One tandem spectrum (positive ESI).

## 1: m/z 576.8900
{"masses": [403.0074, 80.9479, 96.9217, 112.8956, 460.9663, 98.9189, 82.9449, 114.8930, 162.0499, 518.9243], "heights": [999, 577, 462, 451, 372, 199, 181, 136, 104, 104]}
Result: Likely inorganic or metal-containing ion. Estimated probability 0.65. Observed at 17 s.

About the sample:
Organism or sample type: Homo sapiens
MS platform: Q Exactive
Preparation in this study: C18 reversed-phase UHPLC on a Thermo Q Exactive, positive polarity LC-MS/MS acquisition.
Material: blood plasma
Method: C18 RP-UHPLC, positive mode, Q Exactive
Dataset: ONR HumanStudy
Tags: Sleep
